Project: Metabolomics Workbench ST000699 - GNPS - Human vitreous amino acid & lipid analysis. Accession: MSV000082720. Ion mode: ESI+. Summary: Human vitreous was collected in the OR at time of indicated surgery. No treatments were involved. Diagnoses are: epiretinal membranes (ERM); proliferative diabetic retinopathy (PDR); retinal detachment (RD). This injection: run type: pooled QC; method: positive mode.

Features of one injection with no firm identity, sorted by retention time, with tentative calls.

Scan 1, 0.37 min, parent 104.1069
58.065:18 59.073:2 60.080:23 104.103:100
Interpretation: Neutral losses: C2H6O to 58.065. Formula candidates: C5H14NO+ (score 0.71, explains 87%). If C5H14NO+: fragment formulas: 60.080 C3H10N+, 58.065 C3H8N+.

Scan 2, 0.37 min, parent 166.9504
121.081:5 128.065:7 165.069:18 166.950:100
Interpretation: Best ion formula, uncertain: C5HClNaO3+.

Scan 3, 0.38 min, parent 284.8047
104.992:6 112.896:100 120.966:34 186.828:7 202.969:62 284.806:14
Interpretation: Reads as inorganic or metal-containing ion. Estimated probability 0.80.

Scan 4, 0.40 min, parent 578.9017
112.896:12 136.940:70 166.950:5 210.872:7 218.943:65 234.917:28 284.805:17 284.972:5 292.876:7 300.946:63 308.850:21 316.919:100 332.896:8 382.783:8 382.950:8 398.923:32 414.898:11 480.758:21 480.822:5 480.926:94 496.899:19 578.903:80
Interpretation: Reads as inorganic or metal-containing ion. Estimated probability 0.80.

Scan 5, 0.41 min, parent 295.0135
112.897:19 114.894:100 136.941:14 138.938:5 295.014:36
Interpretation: Reads as inorganic or metal-containing ion. Estimated probability 0.80.

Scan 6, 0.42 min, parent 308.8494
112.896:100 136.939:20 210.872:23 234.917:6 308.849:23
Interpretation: Reads as inorganic or metal-containing ion. Estimated probability 0.80.

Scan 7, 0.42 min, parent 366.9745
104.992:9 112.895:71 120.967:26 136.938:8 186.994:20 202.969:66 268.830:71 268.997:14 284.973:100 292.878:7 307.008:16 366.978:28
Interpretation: Reads as inorganic or metal-containing ion. Estimated probability 0.80.

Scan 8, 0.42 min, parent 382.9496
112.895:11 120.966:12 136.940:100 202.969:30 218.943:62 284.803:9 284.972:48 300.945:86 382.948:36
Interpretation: Reads as inorganic or metal-containing ion. Estimated probability 0.80.
